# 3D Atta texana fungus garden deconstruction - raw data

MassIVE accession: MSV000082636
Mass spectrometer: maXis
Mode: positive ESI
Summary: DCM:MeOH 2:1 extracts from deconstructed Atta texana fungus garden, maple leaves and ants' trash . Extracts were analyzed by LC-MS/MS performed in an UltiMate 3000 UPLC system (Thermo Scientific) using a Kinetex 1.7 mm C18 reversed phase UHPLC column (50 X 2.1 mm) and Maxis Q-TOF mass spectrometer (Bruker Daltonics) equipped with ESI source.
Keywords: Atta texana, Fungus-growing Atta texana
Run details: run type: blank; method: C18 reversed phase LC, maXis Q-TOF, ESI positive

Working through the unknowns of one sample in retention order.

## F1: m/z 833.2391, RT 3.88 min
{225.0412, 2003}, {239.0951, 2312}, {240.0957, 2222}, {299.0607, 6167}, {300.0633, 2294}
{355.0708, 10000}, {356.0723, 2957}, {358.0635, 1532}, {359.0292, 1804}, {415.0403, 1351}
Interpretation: Likely siloxane background ion. Estimated probability 0.95.

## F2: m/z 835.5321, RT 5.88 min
{95.0856, 2113} (C7H11+), {239.0964, 2698}, {299.0591, 5010}, {355.0697, 4524}, {357.0758, 2142}
{359.0297, 2142}, {416.0370, 1835}, {573.4880, 7598} (C37H65O4+), {575.5017, 10000} (C37H67O4+), {576.5074, 6021}
Interpretation: Ion C43H80O13P+, likely [M+H]+ of C43H79O13P; structure open. Likely class: Glycerophospholipids. Estimated probability 0.83.

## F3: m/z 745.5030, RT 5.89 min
{109.1006, 1781} (C8H13+), {121.1000, 1230}, {135.1145, 841}, {206.0646, 1722}, {261.2189, 998}
{313.2706, 1207}, {571.4727, 719} (C37H63O4+), {573.4859, 10000} (C37H65O4+), {574.4873, 3145}, {575.4940, 1137}
Interpretation: Ion C40H74O10P+, likely [M+H]+ of C40H73O10P; structure open. A better scan would help confirm this. Estimated probability 0.91.

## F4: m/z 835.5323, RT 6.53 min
{239.0940, 1888}, {239.2378, 2666} (C16H31O+), {263.2390, 1863}, {299.0610, 2153}, {355.0706, 2449}
{359.0296, 1218}, {573.4828, 2383}, {574.4877, 1691}, {575.5018, 10000} (C37H67O4+), {576.5090, 2830} (C37H68O4+•)
Interpretation: Ion C43H80O13P+, likely [M+H]+ of C43H79O13P; structure open. Likely class: Glycerophospholipids. Estimated probability 0.86.

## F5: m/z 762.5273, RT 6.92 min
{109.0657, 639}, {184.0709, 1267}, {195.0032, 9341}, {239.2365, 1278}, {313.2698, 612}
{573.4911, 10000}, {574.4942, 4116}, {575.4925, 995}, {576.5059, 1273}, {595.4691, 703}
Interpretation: Tentative composition C40H77NO10P+. Another ion of the same compound would help confirm this.

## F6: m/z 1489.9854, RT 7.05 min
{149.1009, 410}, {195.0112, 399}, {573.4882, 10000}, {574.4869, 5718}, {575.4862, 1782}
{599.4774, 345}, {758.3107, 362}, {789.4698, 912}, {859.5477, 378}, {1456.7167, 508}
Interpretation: Ion formula C80H147O20P2+; adduct and structure open. Another ion of the same compound would help confirm this. Some main peaks are unassigned, so the spectrum may be mixed.

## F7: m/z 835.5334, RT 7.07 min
{95.0855, 825} (C7H11+), {239.2370, 1869} (C16H31O+), {263.2374, 726} (C18H31O+), {299.0628, 1691}, {313.2728, 831} (C19H37O3+)
{355.0728, 1396}, {573.4914, 2405}, {574.4900, 730}, {575.5029, 10000} (C37H67O4+), {576.5092, 3022}
Interpretation: Probably PI 34:2, C43H79O13P, as [M+H]+. Estimated probability 0.90.

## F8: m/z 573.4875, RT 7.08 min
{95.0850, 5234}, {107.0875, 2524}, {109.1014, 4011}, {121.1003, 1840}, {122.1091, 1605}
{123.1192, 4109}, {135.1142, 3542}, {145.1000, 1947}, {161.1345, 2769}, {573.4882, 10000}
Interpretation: Tentative composition C37H65O4+.

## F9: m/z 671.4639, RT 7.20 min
{109.1012, 2405} (C8H13+), {155.0107, 4565} (C3H8O5P+), {239.2369, 2131} (C16H31O+), {261.2200, 2686} (C18H29O+), {313.2770, 2996}
{335.2585, 1555} (C21H35O3+), {573.4875, 10000} (C37H65O4+), {574.4963, 2593} (C37H66O4+•), {575.5048, 5103} (C37H67O4+), {623.0264, 1620}
Interpretation: Ion C37H68O8P+, likely [M+H]+ of C37H67O8P; structure open. Estimated probability 0.98.

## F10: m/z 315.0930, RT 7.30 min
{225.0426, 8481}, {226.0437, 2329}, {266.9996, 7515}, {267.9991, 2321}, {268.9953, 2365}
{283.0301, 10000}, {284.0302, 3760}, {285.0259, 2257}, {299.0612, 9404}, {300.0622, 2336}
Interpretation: Likely siloxane background ion. Estimated probability 0.95.

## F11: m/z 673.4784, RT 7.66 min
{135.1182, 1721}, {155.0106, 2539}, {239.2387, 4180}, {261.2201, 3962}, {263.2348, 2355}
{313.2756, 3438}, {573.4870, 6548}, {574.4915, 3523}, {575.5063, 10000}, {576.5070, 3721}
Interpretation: Tentative composition C37H70O8P+. A better scan would help confirm this.

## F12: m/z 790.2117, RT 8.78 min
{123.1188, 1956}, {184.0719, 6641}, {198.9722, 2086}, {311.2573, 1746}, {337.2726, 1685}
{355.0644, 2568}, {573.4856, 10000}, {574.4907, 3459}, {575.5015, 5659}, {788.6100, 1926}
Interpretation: Unassigned.

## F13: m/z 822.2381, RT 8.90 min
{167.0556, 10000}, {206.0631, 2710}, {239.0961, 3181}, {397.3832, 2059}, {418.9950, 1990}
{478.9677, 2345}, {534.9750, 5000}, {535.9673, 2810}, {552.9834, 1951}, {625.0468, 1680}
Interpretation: Not annotated.

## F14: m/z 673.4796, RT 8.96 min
{109.1017, 2286} (C8H13+), {155.0095, 2773} (C3H8O5P+), {239.2376, 2646} (C16H31O+), {261.2224, 1842} (C18H29O+), {263.2372, 2893} (C18H31O+)
{313.2750, 4192} (C19H37O3+), {573.4901, 4453} (C37H65O4+), {575.5074, 10000}, {576.5071, 5166}, {577.5060, 1609}
Interpretation: Ion formula C37H70O8P+; adduct and structure open. Estimated probability 1.00.

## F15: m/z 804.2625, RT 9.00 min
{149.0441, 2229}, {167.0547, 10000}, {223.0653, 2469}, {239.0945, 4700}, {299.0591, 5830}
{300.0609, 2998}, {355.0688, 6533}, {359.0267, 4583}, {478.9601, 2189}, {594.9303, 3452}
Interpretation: Likely siloxane background ion. A better scan would help confirm this. Estimated probability 0.93.

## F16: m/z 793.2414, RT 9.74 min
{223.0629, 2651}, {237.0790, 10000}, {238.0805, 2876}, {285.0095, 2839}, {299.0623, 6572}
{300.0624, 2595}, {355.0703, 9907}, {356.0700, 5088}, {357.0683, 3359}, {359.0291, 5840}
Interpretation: Likely siloxane background ion. Estimated probability 0.95.

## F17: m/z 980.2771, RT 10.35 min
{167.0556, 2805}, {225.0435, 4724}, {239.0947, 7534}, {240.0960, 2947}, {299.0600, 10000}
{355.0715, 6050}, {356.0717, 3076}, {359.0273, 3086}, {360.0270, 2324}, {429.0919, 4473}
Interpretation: Likely siloxane background ion. Estimated probability 0.95.

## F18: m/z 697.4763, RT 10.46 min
{120.9671, 6221}, {121.1010, 2144} (C9H13+), {149.1325, 1417} (C11H17+), {265.2545, 1962}, {577.5191, 10000} (C35H70NaO4+)
{578.5226, 4045}, {597.4879, 2334}, {599.4988, 6748} (C37H68NaO4+), {600.5131, 2446}, {697.4768, 1902} (C37H71NaO8P+ (precursor))
Interpretation: Ion C37H71NaO8P+, likely [M+Na]+ of C37H71O8P; structure open. Likely class: Glycerophospholipids. Estimated probability 0.93.

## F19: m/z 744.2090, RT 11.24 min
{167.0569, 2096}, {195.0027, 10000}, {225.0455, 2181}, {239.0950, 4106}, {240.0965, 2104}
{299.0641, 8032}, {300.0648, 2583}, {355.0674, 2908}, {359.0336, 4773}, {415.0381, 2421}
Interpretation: Likely siloxane background ion. Estimated probability 0.95.

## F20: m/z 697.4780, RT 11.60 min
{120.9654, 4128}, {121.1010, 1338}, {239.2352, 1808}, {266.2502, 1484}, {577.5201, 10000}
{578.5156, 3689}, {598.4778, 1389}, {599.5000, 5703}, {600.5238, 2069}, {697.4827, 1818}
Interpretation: Tentative composition C37H71NaO8P+.

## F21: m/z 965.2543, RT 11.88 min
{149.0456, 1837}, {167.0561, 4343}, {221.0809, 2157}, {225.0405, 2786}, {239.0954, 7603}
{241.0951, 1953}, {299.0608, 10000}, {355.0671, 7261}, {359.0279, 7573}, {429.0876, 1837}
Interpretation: Likely siloxane background ion. Estimated probability 0.95.

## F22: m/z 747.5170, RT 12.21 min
{123.1134, 558}, {195.0019, 2891}, {239.2347, 797}, {263.2344, 1404}, {313.2745, 1401} (C19H37O3+)
{337.2693, 889}, {575.5007, 10000} (C37H67O4+), {576.5067, 3770}, {577.5120, 1012}, {603.5340, 550} (C39H71O4+)
Interpretation: Ion C40H76O10P+, likely [M+H]+ of C40H75O10P; structure open. Likely class: Glycerophospholipids. A better scan would help confirm this. Estimated probability 0.83.
